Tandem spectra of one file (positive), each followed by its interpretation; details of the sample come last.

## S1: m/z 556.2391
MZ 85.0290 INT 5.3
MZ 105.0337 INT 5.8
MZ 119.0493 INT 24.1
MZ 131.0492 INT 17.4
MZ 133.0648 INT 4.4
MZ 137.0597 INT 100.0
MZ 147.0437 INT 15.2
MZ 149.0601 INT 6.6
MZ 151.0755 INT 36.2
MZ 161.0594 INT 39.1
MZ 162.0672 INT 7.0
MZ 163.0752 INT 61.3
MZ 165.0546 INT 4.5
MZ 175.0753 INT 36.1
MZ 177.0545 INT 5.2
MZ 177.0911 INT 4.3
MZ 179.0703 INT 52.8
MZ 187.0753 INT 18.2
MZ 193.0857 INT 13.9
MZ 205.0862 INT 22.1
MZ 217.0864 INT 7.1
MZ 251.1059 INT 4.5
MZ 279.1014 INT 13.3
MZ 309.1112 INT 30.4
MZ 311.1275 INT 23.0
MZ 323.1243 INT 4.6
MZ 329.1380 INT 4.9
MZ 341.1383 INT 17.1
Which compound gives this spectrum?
Tentatively COc1cc(C(OC2OC(CO)C(O)C(O)C2O)C(CO)Oc2ccc(C=CCO)cc2OC)ccc1O or a related isomer (C26H34O12, [M+NH4]+). RT = 4.0 min.
Chance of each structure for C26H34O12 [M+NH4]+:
  30% Citrusin A, COc1cc(C=CCO)ccc1OC(CO)C(O)c1ccc(OC2OC(CO)C(O)C(O)C2O)c(OC)c1
  13% COc1ccc(C(OC2OC(CO)C(O)C(O)C2O)C(CO)Oc2ccc(C=CCO)cc2OC)cc1O
  11% COc1cc(C(OC2OC(CO)C(O)C(O)C2O)C(CO)Oc2ccc(C=CCO)cc2OC)ccc1O
  7% COc1cc(C(O)C(CO)Oc2ccc(C=CCOC3OC(CO)C(O)C(O)C3O)cc2OC)ccc1O
  7% COc1cc(C(O)C(COC2OC(CO)C(O)C(O)C2O)Oc2ccc(C=CCO)cc2OC)ccc1O
  32% none of these
Annotated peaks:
  85.0290 = C4H5O2+
  105.0337 = C7H5O+
  119.0493 = C8H7O+
  131.0492 = C9H7O+
  133.0648 = C9H9O+
  137.0597 = C8H9O2+
  147.0437 = C9H7O2+
  149.0601 = C9H9O2+
  151.0755 = C9H11O2+
  161.0594 = C10H9O2+
  163.0752 = C10H11O2+
  165.0546 = C9H9O3+
  175.0753 = C11H11O2+
  177.0545 = C10H9O3+
  177.0911 = C11H13O2+
  179.0703 = C10H11O3+
  187.0753 = C12H11O2+
  193.0857 = C11H13O3+
  205.0862 = C12H13O3+
  217.0864 = C13H13O3+
  279.1014 = C18H15O3+
  329.1380 = C19H21O5+

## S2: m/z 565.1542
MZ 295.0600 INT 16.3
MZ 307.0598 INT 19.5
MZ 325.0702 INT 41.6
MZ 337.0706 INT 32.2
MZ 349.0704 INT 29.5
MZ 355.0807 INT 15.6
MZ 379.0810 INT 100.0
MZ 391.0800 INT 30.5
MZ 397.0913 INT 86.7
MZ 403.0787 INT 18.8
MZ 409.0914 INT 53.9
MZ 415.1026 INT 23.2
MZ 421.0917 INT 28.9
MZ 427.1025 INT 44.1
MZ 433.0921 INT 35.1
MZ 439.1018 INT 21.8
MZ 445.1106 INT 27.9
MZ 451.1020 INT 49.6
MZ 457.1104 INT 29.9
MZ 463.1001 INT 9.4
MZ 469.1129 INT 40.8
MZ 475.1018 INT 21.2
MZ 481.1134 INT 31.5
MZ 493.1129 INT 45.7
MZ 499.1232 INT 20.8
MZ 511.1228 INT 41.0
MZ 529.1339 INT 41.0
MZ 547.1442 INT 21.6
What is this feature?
Ion formula C26H29O14+; adduct and structure open. RT = 4.1 min.
Annotated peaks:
  295.0600 = C17H11O5+
  307.0598 = C18H11O5+
  325.0702 = C18H13O6+
  337.0706 = C19H13O6+
  355.0807 = C19H15O7+
  397.0913 = C21H17O8+
  415.1026 = C21H19O9+
  421.0917 = C23H17O8+
  427.1025 = C22H19O9+
  433.0921 = C24H17O8+
  439.1018 = C23H19O9+
  451.1020 = C24H19O9+
  469.1129 = C24H21O10+ loss of C2H8O4
  475.1018 = C26H19O9+ loss of H10O5
  481.1134 = C25H21O10+ loss of CH8O4
  493.1129 = C26H21O10+ loss of H8O4
  499.1232 = C25H23O11+ loss of CH6O3
  511.1228 = C26H23O11+ loss of 3 H2O
  529.1339 = C26H25O12+ loss of 2 H2O
  547.1442 = C26H27O13+ loss of H2O

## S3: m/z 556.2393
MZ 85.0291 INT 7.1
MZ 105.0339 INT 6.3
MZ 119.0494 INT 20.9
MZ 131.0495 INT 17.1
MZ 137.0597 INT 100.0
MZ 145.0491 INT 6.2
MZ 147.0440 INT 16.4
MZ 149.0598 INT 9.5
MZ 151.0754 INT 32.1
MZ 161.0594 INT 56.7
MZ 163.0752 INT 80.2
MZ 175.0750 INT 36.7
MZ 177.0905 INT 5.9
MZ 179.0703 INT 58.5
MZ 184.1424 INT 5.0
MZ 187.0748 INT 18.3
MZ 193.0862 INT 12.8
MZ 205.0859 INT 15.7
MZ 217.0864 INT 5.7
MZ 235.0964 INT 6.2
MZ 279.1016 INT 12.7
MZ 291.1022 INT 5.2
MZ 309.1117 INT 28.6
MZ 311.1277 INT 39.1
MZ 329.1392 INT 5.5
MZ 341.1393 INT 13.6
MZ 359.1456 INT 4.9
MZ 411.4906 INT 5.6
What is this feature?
Tentatively COc1cc(C(OC2OC(CO)C(O)C(O)C2O)C(CO)Oc2ccc(C=CCO)cc2OC)ccc1O or a related isomer (C26H34O12, [M+NH4]+). RT = 4.0 min.
Chance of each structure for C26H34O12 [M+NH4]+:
  30% Citrusin A, COc1cc(C=CCO)ccc1OC(CO)C(O)c1ccc(OC2OC(CO)C(O)C(O)C2O)c(OC)c1
  13% COc1ccc(C(OC2OC(CO)C(O)C(O)C2O)C(CO)Oc2ccc(C=CCO)cc2OC)cc1O
  11% COc1cc(C(OC2OC(CO)C(O)C(O)C2O)C(CO)Oc2ccc(C=CCO)cc2OC)ccc1O
  7% COc1cc(C(O)C(CO)Oc2ccc(C=CCOC3OC(CO)C(O)C(O)C3O)cc2OC)ccc1O
  7% COc1cc(C(O)C(COC2OC(CO)C(O)C(O)C2O)Oc2ccc(C=CCO)cc2OC)ccc1O
  32% none of these
Annotated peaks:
  85.0291 = C4H5O2+
  105.0339 = C7H5O+
  119.0494 = C8H7O+
  131.0495 = C9H7O+
  137.0597 = C8H9O2+
  145.0491 = C6H9O4+
  147.0440 = C9H7O2+
  149.0598 = C9H9O2+
  151.0754 = C9H11O2+
  161.0594 = C10H9O2+
  163.0752 = C10H11O2+
  175.0750 = C11H11O2+
  177.0905 = C11H13O2+
  179.0703 = C10H11O3+
  187.0748 = C12H11O2+
  193.0862 = C11H13O3+
  205.0859 = C12H13O3+
  217.0864 = C13H13O3+
  235.0964 = C13H15O4+
  279.1016 = C18H15O3+
  291.1022 = C19H15O3+
  329.1392 = C19H21O5+

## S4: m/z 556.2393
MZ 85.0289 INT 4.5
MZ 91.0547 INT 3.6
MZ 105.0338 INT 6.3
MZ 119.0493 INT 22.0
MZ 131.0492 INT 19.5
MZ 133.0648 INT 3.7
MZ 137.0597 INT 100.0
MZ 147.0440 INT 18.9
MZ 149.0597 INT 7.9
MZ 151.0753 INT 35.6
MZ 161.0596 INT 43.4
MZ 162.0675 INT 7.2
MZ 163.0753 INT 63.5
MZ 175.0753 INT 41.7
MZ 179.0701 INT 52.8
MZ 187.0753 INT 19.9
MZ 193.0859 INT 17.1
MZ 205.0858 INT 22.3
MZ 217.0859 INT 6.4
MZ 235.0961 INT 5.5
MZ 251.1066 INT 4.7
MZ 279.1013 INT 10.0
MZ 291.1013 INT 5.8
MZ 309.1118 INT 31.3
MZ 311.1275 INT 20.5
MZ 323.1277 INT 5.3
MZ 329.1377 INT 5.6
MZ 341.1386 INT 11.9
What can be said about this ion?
Tentatively COc1cc(C(OC2OC(CO)C(O)C(O)C2O)C(CO)Oc2ccc(C=CCO)cc2OC)ccc1O or a related isomer (C26H34O12, [M+NH4]+). RT = 4.1 min.
Chance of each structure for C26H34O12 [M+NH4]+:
  30% Citrusin A, COc1cc(C=CCO)ccc1OC(CO)C(O)c1ccc(OC2OC(CO)C(O)C(O)C2O)c(OC)c1
  13% COc1ccc(C(OC2OC(CO)C(O)C(O)C2O)C(CO)Oc2ccc(C=CCO)cc2OC)cc1O
  11% COc1cc(C(OC2OC(CO)C(O)C(O)C2O)C(CO)Oc2ccc(C=CCO)cc2OC)ccc1O
  7% COc1cc(C(O)C(CO)Oc2ccc(C=CCOC3OC(CO)C(O)C(O)C3O)cc2OC)ccc1O
  7% COc1cc(C(O)C(COC2OC(CO)C(O)C(O)C2O)Oc2ccc(C=CCO)cc2OC)ccc1O
  32% none of these
Annotated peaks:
  85.0289 = C4H5O2+
  105.0338 = C7H5O+
  119.0493 = C8H7O+
  131.0492 = C9H7O+
  137.0597 = C8H9O2+
  147.0440 = C9H7O2+
  149.0597 = C9H9O2+
  151.0753 = C9H11O2+
  161.0596 = C10H9O2+
  163.0753 = C10H11O2+
  175.0753 = C11H11O2+
  179.0701 = C10H11O3+
  187.0753 = C12H11O2+
  193.0859 = C11H13O3+
  205.0858 = C12H13O3+
  217.0859 = C13H13O3+
  235.0961 = C13H15O4+
  251.1066 = C17H15O2+
  279.1013 = C18H15O3+
  291.1013 = C19H15O3+
  329.1377 = C19H21O5+

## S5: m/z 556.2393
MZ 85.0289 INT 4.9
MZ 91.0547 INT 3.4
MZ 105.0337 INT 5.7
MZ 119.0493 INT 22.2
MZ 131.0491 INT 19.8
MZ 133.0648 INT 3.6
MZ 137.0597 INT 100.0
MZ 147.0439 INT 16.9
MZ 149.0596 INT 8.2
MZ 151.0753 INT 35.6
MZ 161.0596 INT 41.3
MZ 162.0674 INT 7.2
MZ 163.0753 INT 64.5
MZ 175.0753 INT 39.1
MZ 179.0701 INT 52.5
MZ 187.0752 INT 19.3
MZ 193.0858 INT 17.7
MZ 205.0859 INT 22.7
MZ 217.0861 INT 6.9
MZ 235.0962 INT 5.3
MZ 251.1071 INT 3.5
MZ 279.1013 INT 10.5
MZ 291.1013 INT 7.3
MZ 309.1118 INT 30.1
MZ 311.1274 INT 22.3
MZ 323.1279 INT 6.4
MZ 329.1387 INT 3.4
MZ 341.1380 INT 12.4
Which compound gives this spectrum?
Tentatively COc1cc(C(OC2OC(CO)C(O)C(O)C2O)C(CO)Oc2ccc(C=CCO)cc2OC)ccc1O or a related isomer (C26H34O12, [M+NH4]+). RT = 4.1 min.
Chance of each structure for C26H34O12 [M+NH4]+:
  30% Citrusin A, COc1cc(C=CCO)ccc1OC(CO)C(O)c1ccc(OC2OC(CO)C(O)C(O)C2O)c(OC)c1
  13% COc1ccc(C(OC2OC(CO)C(O)C(O)C2O)C(CO)Oc2ccc(C=CCO)cc2OC)cc1O
  11% COc1cc(C(OC2OC(CO)C(O)C(O)C2O)C(CO)Oc2ccc(C=CCO)cc2OC)ccc1O
  7% COc1cc(C(O)C(CO)Oc2ccc(C=CCOC3OC(CO)C(O)C(O)C3O)cc2OC)ccc1O
  7% COc1cc(C(O)C(COC2OC(CO)C(O)C(O)C2O)Oc2ccc(C=CCO)cc2OC)ccc1O
  32% none of these
Annotated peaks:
  85.0289 = C4H5O2+
  105.0337 = C7H5O+
  119.0493 = C8H7O+
  131.0491 = C9H7O+
  137.0597 = C8H9O2+
  147.0439 = C9H7O2+
  149.0596 = C9H9O2+
  151.0753 = C9H11O2+
  161.0596 = C10H9O2+
  163.0753 = C10H11O2+
  175.0753 = C11H11O2+
  179.0701 = C10H11O3+
  187.0752 = C12H11O2+
  193.0858 = C11H13O3+
  205.0859 = C12H13O3+
  217.0861 = C13H13O3+
  235.0962 = C13H15O4+
  279.1013 = C18H15O3+
  291.1013 = C19H15O3+

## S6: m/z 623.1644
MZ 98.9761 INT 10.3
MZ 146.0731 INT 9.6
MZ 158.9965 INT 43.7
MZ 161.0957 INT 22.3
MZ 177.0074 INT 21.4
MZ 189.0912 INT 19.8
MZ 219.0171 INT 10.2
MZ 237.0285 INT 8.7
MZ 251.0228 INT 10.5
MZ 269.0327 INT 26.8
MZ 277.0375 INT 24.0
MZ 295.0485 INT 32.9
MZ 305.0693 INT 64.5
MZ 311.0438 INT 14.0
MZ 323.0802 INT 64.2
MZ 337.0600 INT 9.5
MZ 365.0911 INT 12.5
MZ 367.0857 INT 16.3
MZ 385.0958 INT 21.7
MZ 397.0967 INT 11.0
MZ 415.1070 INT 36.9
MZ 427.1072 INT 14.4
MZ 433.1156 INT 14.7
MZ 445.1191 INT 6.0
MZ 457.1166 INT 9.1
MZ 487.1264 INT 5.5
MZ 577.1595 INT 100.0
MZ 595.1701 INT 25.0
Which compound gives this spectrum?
Precursor loses CO to 595.1701, CH2O2 to 577.1595. Formula candidates: C25H35O16S+ (score 0.09, explains 96%). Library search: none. RT = 4.1 min

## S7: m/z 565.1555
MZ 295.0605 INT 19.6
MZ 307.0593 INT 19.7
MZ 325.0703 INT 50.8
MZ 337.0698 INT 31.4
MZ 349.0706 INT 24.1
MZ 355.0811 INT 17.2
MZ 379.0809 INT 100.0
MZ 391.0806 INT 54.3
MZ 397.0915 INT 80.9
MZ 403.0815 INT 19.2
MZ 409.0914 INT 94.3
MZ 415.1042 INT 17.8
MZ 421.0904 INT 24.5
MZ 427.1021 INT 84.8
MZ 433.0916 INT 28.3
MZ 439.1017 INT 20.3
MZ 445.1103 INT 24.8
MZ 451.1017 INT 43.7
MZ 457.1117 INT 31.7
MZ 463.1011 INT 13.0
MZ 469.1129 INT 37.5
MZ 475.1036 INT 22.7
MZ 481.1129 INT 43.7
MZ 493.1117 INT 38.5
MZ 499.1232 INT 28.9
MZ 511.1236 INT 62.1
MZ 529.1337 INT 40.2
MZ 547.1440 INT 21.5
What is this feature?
Ion formula C26H29O14+; adduct and structure open. RT = 4.0 min.
Annotated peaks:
  295.0605 = C17H11O5+
  325.0703 = C18H13O6+
  337.0698 = C19H13O6+
  355.0811 = C19H15O7+
  397.0915 = C21H17O8+
  403.0815 = C23H15O7+
  415.1042 = C21H19O9+
  427.1021 = C22H19O9+
  433.0916 = C24H17O8+
  439.1017 = C23H19O9+
  451.1017 = C24H19O9+
  469.1129 = C24H21O10+ loss of C2H8O4
  475.1036 = C26H19O9+ loss of H10O5
  481.1129 = C25H21O10+ loss of CH8O4
  493.1117 = C26H21O10+ loss of H8O4
  499.1232 = C25H23O11+ loss of CH6O3
  511.1236 = C26H23O11+ loss of 3 H2O
  529.1337 = C26H25O12+ loss of 2 H2O
  547.1440 = C26H27O13+ loss of H2O

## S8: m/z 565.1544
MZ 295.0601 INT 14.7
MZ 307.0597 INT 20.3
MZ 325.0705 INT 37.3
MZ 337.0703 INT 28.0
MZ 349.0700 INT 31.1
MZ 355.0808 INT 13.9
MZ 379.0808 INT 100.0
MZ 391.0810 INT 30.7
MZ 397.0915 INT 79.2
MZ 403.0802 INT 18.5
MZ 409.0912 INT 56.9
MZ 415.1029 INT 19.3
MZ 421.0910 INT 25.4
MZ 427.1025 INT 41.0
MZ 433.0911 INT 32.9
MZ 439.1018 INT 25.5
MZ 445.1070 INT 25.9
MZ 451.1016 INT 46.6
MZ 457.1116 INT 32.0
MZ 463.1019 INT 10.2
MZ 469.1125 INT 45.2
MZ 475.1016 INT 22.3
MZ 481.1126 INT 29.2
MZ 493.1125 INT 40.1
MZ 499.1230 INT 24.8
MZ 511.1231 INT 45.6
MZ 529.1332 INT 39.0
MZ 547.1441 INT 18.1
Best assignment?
Ion formula C26H29O14+; adduct and structure open. RT = 4.1 min.
Annotated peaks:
  295.0601 = C17H11O5+
  307.0597 = C18H11O5+
  325.0705 = C18H13O6+
  337.0703 = C19H13O6+
  355.0808 = C19H15O7+
  397.0915 = C21H17O8+
  403.0802 = C23H15O7+
  415.1029 = C21H19O9+
  421.0910 = C23H17O8+
  427.1025 = C22H19O9+
  433.0911 = C24H17O8+
  439.1018 = C23H19O9+
  451.1016 = C24H19O9+
  463.1019 = C25H19O9+
  469.1125 = C24H21O10+ loss of C2H8O4
  475.1016 = C26H19O9+ loss of H10O5
  481.1126 = C25H21O10+ loss of CH8O4
  493.1125 = C26H21O10+ loss of H8O4
  499.1230 = C25H23O11+ loss of CH6O3
  511.1231 = C26H23O11+ loss of 3 H2O
  529.1332 = C26H25O12+ loss of 2 H2O
  547.1441 = C26H27O13+ loss of H2O

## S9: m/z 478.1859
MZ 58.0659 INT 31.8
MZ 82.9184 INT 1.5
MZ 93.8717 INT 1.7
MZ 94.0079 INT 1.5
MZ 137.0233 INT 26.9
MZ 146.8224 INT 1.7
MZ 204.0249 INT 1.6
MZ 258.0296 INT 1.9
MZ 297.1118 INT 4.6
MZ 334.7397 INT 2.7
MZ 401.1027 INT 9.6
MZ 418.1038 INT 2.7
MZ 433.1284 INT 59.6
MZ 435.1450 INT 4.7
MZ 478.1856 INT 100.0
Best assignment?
Ion formula probably C27H28NO7+. This ion alone may not settle the call. RT = 4.1 min.
Annotated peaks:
  58.0659 = C3H8N+
  137.0233 = C7H5O3+
  297.1118 = C18H17O4+
  401.1027 = C24H17O6+ loss of C3H11NO
  433.1284 = C25H21O7+ loss of C2H7N
  435.1450 = C25H23O7+ loss of C2H5N
  478.1856 = precursor

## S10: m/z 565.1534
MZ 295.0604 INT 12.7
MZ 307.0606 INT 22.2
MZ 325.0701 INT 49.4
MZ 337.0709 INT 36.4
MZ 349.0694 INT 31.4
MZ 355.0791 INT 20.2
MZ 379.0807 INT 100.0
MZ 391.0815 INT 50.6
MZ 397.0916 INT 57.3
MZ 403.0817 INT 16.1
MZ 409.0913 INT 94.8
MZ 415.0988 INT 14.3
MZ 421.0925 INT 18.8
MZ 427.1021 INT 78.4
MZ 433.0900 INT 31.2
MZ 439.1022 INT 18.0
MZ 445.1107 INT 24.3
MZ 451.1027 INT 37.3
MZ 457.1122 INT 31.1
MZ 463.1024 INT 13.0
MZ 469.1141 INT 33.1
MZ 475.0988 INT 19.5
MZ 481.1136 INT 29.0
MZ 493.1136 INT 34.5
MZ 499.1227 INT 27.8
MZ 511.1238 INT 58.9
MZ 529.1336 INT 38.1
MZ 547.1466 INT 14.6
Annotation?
Ion formula C26H29O14+; adduct and structure open. RT = 4.0 min.
Annotated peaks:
  295.0604 = C17H11O5+
  307.0606 = C18H11O5+
  325.0701 = C18H13O6+
  337.0709 = C19H13O6+
  397.0916 = C21H17O8+
  403.0817 = C23H15O7+
  421.0925 = C23H17O8+
  427.1021 = C22H19O9+
  439.1022 = C23H19O9+
  451.1027 = C24H19O9+
  457.1122 = C23H21O10+
  463.1024 = C25H19O9+
  469.1141 = C24H21O10+ loss of C2H8O4
  481.1136 = C25H21O10+ loss of CH8O4
  493.1136 = C26H21O10+ loss of H8O4
  499.1227 = C25H23O11+ loss of CH6O3
  511.1238 = C26H23O11+ loss of 3 H2O
  529.1336 = C26H25O12+ loss of 2 H2O
  547.1466 = C26H27O13+ loss of H2O

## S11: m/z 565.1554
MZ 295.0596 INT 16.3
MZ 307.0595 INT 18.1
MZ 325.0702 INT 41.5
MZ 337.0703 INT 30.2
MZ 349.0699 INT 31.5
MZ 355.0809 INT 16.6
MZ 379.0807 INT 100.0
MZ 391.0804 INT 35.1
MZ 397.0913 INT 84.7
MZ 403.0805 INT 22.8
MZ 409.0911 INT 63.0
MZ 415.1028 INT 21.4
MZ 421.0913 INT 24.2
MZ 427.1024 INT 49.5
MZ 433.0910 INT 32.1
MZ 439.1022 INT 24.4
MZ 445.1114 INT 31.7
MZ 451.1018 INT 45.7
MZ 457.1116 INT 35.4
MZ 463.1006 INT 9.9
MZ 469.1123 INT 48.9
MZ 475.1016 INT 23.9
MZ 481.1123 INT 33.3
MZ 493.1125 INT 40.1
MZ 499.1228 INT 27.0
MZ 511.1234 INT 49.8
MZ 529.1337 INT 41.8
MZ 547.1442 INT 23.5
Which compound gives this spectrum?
Ion formula C26H29O14+; adduct and structure open. RT = 4.0 min.
Annotated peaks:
  295.0596 = C17H11O5+
  307.0595 = C18H11O5+
  325.0702 = C18H13O6+
  337.0703 = C19H13O6+
  355.0809 = C19H15O7+
  397.0913 = C21H17O8+
  403.0805 = C23H15O7+
  415.1028 = C21H19O9+
  421.0913 = C23H17O8+
  427.1024 = C22H19O9+
  433.0910 = C24H17O8+
  439.1022 = C23H19O9+
  451.1018 = C24H19O9+
  469.1123 = C24H21O10+ loss of C2H8O4
  475.1016 = C26H19O9+ loss of H10O5
  481.1123 = C25H21O10+ loss of CH8O4
  493.1125 = C26H21O10+ loss of H8O4
  499.1228 = C25H23O11+ loss of CH6O3
  511.1234 = C26H23O11+ loss of 3 H2O
  529.1337 = C26H25O12+ loss of 2 H2O
  547.1442 = C26H27O13+ loss of H2O

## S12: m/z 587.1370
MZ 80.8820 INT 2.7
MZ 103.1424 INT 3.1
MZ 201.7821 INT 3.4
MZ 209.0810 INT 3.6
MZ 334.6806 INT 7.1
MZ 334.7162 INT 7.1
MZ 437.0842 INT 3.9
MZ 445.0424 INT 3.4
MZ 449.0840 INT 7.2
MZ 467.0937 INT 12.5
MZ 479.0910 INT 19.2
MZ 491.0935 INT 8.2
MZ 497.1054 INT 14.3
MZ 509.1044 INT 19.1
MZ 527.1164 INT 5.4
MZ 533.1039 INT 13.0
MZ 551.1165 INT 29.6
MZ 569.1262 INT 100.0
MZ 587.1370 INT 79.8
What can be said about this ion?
Tentatively Schaftoside, O=c1cc(-c2ccc(O)cc2)oc2c(C3OCC(O)C(O)C3O)c(O)c(C3OC(CO)C(O)C(O)C3O)c(O)c12 (C26H28O14, [M+Na]+). RT = 4.0 min.
Chance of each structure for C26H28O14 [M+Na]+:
  62% Schaftoside, O=c1cc(-c2ccc(O)cc2)oc2c(C3OCC(O)C(O)C3O)c(O)c(C3OC(CO)C(O)C(O)C3O)c(O)c12
  11% Isoschaftoside, O=c1cc(-c2ccc(O)cc2)oc2c(C3OC(CO)C(O)C(O)C3O)c(O)c(C3OCC(O)C(O)C3O)c(O)c12
  3% COc1ccc(-c2cc(=O)c3c(O)c(C4OCC(O)C(O)C4O)c(O)c(C4OCC(O)C(O)C4O)c3o2)cc1O
  24% none of these
Annotated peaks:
  449.0840 = C22H18NaO9+
  497.1054 = C23H22NaO11+ loss of C3H6O3
  509.1044 = C24H22NaO11+ loss of C2H6O3
  527.1164 = C24H24NaO12+ loss of C2H4O2
  569.1262 = C26H26NaO13+ loss of H2O
  587.1370 = precursor

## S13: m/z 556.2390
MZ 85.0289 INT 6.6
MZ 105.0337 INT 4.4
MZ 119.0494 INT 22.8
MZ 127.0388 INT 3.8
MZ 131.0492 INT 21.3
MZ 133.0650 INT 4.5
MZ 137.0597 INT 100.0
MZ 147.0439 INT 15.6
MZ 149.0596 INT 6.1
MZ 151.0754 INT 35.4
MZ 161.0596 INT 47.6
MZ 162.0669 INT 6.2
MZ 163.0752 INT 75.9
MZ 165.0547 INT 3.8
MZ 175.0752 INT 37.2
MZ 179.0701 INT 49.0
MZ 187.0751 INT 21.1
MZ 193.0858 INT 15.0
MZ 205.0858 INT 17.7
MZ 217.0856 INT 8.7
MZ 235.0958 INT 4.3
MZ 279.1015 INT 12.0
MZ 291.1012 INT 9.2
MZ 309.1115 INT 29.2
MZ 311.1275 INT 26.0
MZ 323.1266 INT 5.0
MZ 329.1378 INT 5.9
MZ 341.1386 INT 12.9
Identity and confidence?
Tentatively COc1cc(C(OC2OC(CO)C(O)C(O)C2O)C(CO)Oc2ccc(C=CCO)cc2OC)ccc1O or a related isomer (C26H34O12, [M+NH4]+). RT = 4.0 min.
Chance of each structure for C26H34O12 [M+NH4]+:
  30% Citrusin A, COc1cc(C=CCO)ccc1OC(CO)C(O)c1ccc(OC2OC(CO)C(O)C(O)C2O)c(OC)c1
  13% COc1ccc(C(OC2OC(CO)C(O)C(O)C2O)C(CO)Oc2ccc(C=CCO)cc2OC)cc1O
  11% COc1cc(C(OC2OC(CO)C(O)C(O)C2O)C(CO)Oc2ccc(C=CCO)cc2OC)ccc1O
  7% COc1cc(C(O)C(CO)Oc2ccc(C=CCOC3OC(CO)C(O)C(O)C3O)cc2OC)ccc1O
  7% COc1cc(C(O)C(COC2OC(CO)C(O)C(O)C2O)Oc2ccc(C=CCO)cc2OC)ccc1O
  32% none of these
Annotated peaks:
  85.0289 = C4H5O2+
  105.0337 = C7H5O+
  119.0494 = C8H7O+
  131.0492 = C9H7O+
  133.0650 = C9H9O+
  137.0597 = C8H9O2+
  147.0439 = C9H7O2+
  149.0596 = C9H9O2+
  151.0754 = C9H11O2+
  161.0596 = C10H9O2+
  163.0752 = C10H11O2+
  175.0752 = C11H11O2+
  179.0701 = C10H11O3+
  187.0751 = C12H11O2+
  193.0858 = C11H13O3+
  205.0858 = C12H13O3+
  217.0856 = C13H13O3+
  235.0958 = C13H15O4+
  279.1015 = C18H15O3+
  291.1012 = C19H15O3+
  329.1378 = C19H21O5+

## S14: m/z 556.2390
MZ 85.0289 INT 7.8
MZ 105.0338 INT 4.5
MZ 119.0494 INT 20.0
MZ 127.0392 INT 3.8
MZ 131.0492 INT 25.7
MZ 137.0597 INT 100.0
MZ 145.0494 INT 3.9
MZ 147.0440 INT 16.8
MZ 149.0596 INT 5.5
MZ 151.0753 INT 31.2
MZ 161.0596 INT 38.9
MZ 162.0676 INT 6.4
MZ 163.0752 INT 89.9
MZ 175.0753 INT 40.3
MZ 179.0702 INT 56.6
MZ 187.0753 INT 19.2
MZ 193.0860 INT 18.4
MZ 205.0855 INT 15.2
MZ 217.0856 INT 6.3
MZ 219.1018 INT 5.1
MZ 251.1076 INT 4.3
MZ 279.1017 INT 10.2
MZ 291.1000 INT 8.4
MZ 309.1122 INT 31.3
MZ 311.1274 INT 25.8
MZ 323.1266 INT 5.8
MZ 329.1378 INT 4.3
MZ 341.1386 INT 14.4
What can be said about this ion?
Tentatively COc1cc(C(OC2OC(CO)C(O)C(O)C2O)C(CO)Oc2ccc(C=CCO)cc2OC)ccc1O or a related isomer (C26H34O12, [M+NH4]+). RT = 4.1 min.
Chance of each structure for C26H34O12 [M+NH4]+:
  30% Citrusin A, COc1cc(C=CCO)ccc1OC(CO)C(O)c1ccc(OC2OC(CO)C(O)C(O)C2O)c(OC)c1
  13% COc1ccc(C(OC2OC(CO)C(O)C(O)C2O)C(CO)Oc2ccc(C=CCO)cc2OC)cc1O
  11% COc1cc(C(OC2OC(CO)C(O)C(O)C2O)C(CO)Oc2ccc(C=CCO)cc2OC)ccc1O
  7% COc1cc(C(O)C(CO)Oc2ccc(C=CCOC3OC(CO)C(O)C(O)C3O)cc2OC)ccc1O
  7% COc1cc(C(O)C(COC2OC(CO)C(O)C(O)C2O)Oc2ccc(C=CCO)cc2OC)ccc1O
  32% none of these
Annotated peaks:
  85.0289 = C4H5O2+
  105.0338 = C7H5O+
  119.0494 = C8H7O+
  131.0492 = C9H7O+
  137.0597 = C8H9O2+
  147.0440 = C9H7O2+
  149.0596 = C9H9O2+
  151.0753 = C9H11O2+
  161.0596 = C10H9O2+
  163.0752 = C10H11O2+
  175.0753 = C11H11O2+
  179.0702 = C10H11O3+
  187.0753 = C12H11O2+
  193.0860 = C11H13O3+
  205.0855 = C12H13O3+
  217.0856 = C13H13O3+
  219.1018 = C13H15O3+
  251.1076 = C17H15O2+
  279.1017 = C18H15O3+
  329.1378 = C19H21O5+

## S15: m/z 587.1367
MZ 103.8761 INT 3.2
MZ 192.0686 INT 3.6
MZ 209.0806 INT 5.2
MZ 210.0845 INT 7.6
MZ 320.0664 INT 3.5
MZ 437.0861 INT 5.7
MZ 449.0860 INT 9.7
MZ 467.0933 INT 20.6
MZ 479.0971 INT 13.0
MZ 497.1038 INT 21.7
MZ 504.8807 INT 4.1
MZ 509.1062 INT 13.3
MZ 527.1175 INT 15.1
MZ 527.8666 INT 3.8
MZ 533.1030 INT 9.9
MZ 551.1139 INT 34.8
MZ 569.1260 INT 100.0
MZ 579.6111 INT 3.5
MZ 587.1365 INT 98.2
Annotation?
Tentatively Schaftoside, O=c1cc(-c2ccc(O)cc2)oc2c(C3OCC(O)C(O)C3O)c(O)c(C3OC(CO)C(O)C(O)C3O)c(O)c12 (C26H28O14, [M+Na]+). RT = 4.0 min.
Chance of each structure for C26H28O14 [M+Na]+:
  61% Schaftoside, O=c1cc(-c2ccc(O)cc2)oc2c(C3OCC(O)C(O)C3O)c(O)c(C3OC(CO)C(O)C(O)C3O)c(O)c12
  11% Isoschaftoside, O=c1cc(-c2ccc(O)cc2)oc2c(C3OC(CO)C(O)C(O)C3O)c(O)c(C3OCC(O)C(O)C3O)c(O)c12
  3% COc1ccc(-c2cc(=O)c3c(O)c(C4OCC(O)C(O)C4O)c(O)c(C4OCC(O)C(O)C4O)c3o2)cc1O
  25% none of these
Annotated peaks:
  209.0806 = C11H13O4+
  479.0971 = C25H19O10+
  509.1062 = C24H22NaO11+ loss of C2H6O3
  527.1175 = C24H24NaO12+ loss of C2H4O2
  569.1260 = C26H26NaO13+ loss of H2O
  587.1365 = precursor

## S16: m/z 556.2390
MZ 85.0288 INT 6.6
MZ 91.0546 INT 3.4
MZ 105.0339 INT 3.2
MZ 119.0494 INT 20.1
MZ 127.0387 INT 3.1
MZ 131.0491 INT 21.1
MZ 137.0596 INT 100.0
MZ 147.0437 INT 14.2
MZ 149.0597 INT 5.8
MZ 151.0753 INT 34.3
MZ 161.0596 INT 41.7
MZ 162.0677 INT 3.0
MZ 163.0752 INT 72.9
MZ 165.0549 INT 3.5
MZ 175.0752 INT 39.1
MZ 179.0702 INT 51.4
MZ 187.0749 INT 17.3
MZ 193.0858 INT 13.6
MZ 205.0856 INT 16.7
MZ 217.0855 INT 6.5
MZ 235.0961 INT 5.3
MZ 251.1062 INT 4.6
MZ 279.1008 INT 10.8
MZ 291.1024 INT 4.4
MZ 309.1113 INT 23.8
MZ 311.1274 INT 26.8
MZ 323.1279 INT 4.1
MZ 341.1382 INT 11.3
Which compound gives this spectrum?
Tentatively COc1cc(C(OC2OC(CO)C(O)C(O)C2O)C(CO)Oc2ccc(C=CCO)cc2OC)ccc1O or a related isomer (C26H34O12, [M+NH4]+). RT = 4.0 min.
Chance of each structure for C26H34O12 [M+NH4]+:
  30% Citrusin A, COc1cc(C=CCO)ccc1OC(CO)C(O)c1ccc(OC2OC(CO)C(O)C(O)C2O)c(OC)c1
  13% COc1ccc(C(OC2OC(CO)C(O)C(O)C2O)C(CO)Oc2ccc(C=CCO)cc2OC)cc1O
  11% COc1cc(C(OC2OC(CO)C(O)C(O)C2O)C(CO)Oc2ccc(C=CCO)cc2OC)ccc1O
  7% COc1cc(C(O)C(CO)Oc2ccc(C=CCOC3OC(CO)C(O)C(O)C3O)cc2OC)ccc1O
  7% COc1cc(C(O)C(COC2OC(CO)C(O)C(O)C2O)Oc2ccc(C=CCO)cc2OC)ccc1O
  32% none of these
Annotated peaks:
  85.0288 = C4H5O2+
  119.0494 = C8H7O+
  131.0491 = C9H7O+
  137.0596 = C8H9O2+
  147.0437 = C9H7O2+
  149.0597 = C9H9O2+
  151.0753 = C9H11O2+
  161.0596 = C10H9O2+
  163.0752 = C10H11O2+
  175.0752 = C11H11O2+
  179.0702 = C10H11O3+
  187.0749 = C12H11O2+
  193.0858 = C11H13O3+
  205.0856 = C12H13O3+
  217.0855 = C13H13O3+
  235.0961 = C13H15O4+
  251.1062 = C17H15O2+
  291.1024 = C19H15O3+

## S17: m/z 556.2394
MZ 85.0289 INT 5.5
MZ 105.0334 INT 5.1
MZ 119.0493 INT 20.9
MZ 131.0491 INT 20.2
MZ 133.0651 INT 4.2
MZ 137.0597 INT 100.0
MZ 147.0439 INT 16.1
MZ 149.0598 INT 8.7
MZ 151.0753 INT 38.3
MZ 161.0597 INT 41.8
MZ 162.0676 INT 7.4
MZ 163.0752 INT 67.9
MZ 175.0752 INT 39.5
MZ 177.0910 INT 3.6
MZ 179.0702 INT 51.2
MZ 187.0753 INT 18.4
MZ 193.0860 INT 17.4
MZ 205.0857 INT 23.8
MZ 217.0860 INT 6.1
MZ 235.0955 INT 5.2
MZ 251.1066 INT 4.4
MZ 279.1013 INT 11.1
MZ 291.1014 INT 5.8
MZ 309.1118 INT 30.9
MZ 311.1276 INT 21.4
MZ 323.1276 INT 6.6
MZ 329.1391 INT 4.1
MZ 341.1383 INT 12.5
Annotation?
Tentatively COc1cc(C(OC2OC(CO)C(O)C(O)C2O)C(CO)Oc2ccc(C=CCO)cc2OC)ccc1O or a related isomer (C26H34O12, [M+NH4]+). RT = 4.0 min.
Chance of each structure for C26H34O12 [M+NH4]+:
  30% Citrusin A, COc1cc(C=CCO)ccc1OC(CO)C(O)c1ccc(OC2OC(CO)C(O)C(O)C2O)c(OC)c1
  13% COc1ccc(C(OC2OC(CO)C(O)C(O)C2O)C(CO)Oc2ccc(C=CCO)cc2OC)cc1O
  11% COc1cc(C(OC2OC(CO)C(O)C(O)C2O)C(CO)Oc2ccc(C=CCO)cc2OC)ccc1O
  7% COc1cc(C(O)C(CO)Oc2ccc(C=CCOC3OC(CO)C(O)C(O)C3O)cc2OC)ccc1O
  7% COc1cc(C(O)C(COC2OC(CO)C(O)C(O)C2O)Oc2ccc(C=CCO)cc2OC)ccc1O
  32% none of these
Annotated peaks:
  85.0289 = C4H5O2+
  105.0334 = C7H5O+
  119.0493 = C8H7O+
  131.0491 = C9H7O+
  133.0651 = C9H9O+
  137.0597 = C8H9O2+
  147.0439 = C9H7O2+
  149.0598 = C9H9O2+
  151.0753 = C9H11O2+
  161.0597 = C10H9O2+
  163.0752 = C10H11O2+
  175.0752 = C11H11O2+
  179.0702 = C10H11O3+
  187.0753 = C12H11O2+
  193.0860 = C11H13O3+
  205.0857 = C12H13O3+
  217.0860 = C13H13O3+
  251.1066 = C17H15O2+
  279.1013 = C18H15O3+
  291.1014 = C19H15O3+
  329.1391 = C19H21O5+

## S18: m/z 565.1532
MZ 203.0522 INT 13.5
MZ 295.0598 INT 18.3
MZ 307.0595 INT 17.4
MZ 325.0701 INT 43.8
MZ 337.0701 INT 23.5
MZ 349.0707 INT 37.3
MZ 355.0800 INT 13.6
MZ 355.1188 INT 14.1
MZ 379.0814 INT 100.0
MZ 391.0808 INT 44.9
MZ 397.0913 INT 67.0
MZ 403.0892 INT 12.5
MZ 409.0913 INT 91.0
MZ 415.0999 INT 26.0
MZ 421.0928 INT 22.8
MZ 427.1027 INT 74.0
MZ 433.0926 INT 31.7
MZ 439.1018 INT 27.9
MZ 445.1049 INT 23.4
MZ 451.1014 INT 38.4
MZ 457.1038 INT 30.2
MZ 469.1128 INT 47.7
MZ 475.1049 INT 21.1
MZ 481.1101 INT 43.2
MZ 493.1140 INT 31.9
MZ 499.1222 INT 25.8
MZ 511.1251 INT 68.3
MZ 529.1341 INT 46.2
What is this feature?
Ion formula C26H29O14+; adduct and structure open. RT = 4.1 min.
Annotated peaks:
  295.0598 = C17H11O5+
  307.0595 = C18H11O5+
  325.0701 = C18H13O6+
  337.0701 = C19H13O6+
  355.1188 = C20H19O6+
  397.0913 = C21H17O8+
  421.0928 = C23H17O8+
  427.1027 = C22H19O9+
  433.0926 = C24H17O8+
  439.1018 = C23H19O9+
  451.1014 = C24H19O9+
  469.1128 = C24H21O10+ loss of C2H8O4
  493.1140 = C26H21O10+ loss of H8O4
  511.1251 = C26H23O11+ loss of 3 H2O
  529.1341 = C26H25O12+ loss of 2 H2O

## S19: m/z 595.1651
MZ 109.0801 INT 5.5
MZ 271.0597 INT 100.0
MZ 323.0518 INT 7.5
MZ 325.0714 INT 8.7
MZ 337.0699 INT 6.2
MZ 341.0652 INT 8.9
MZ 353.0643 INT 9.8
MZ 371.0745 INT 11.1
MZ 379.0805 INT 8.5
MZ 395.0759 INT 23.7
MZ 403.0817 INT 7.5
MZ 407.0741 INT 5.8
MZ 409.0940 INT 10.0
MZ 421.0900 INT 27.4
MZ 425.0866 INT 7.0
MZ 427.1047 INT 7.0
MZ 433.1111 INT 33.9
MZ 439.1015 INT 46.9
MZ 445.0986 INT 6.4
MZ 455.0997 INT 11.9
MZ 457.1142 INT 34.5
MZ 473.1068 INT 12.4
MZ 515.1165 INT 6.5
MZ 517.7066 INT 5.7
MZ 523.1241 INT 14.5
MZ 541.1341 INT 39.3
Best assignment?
Ion formula C27H31O15+; adduct and structure open. This scan alone may not settle the call. RT = 4.0 min.
Annotated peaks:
  271.0597 = C15H11O5+
  325.0714 = C18H13O6+
  337.0699 = C19H13O6+
  341.0652 = C18H13O7+
  445.0986 = C18H21O13+
  457.1142 = C23H21O10+
  473.1068 = C23H21O11+
  523.1241 = C27H23O11+ loss of H8O4
  541.1341 = C27H25O12+ loss of 3 H2O

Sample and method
Source: Thalictrum dioicum
Instrument: Orbitrap Fusion
Material: stem
Setting: botanical garden, adult live plants
Title: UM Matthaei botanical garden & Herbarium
Tags: Plant peptides
Accession: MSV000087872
